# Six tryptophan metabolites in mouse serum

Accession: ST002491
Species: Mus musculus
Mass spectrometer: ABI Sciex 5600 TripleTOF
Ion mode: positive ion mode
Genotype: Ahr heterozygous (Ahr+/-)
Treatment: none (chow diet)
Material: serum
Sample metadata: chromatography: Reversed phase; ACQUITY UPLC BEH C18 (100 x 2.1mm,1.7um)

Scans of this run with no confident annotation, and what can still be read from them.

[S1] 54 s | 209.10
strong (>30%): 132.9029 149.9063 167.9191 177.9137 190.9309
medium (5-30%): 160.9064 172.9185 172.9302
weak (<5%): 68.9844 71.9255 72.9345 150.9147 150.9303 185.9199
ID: Reads as inorganic or metal-containing ion.

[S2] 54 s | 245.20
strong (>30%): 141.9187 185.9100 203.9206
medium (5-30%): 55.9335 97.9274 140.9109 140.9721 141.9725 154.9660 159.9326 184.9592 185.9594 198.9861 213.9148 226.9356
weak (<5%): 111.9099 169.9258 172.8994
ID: Reads as inorganic or metal-containing ion.

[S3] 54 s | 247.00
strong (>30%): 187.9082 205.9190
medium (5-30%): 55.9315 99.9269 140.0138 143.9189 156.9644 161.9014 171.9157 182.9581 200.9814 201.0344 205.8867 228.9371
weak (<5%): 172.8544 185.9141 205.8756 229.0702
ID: Reads as inorganic or metal-containing ion.

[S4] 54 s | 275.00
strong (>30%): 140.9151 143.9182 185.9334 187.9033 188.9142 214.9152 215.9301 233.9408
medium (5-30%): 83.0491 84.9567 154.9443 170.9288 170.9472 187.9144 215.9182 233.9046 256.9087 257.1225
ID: Reads as inorganic or metal-containing ion. A better scan would help confirm this.

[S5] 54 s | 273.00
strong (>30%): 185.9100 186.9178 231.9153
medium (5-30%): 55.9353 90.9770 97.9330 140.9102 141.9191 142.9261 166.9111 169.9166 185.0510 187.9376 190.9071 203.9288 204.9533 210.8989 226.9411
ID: Reads as inorganic or metal-containing ion.

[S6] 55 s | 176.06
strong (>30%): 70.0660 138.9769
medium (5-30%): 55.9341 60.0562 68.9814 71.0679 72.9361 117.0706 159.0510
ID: Reads as inorganic or metal-containing ion. A better scan would help confirm this.

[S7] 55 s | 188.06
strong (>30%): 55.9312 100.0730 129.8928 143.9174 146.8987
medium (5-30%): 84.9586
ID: Reads as inorganic or metal-containing ion. A better scan would help confirm this.

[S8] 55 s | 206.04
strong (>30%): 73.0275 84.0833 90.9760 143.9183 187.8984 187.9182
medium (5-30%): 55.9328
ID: Reads as inorganic or metal-containing ion. A better scan would help confirm this.
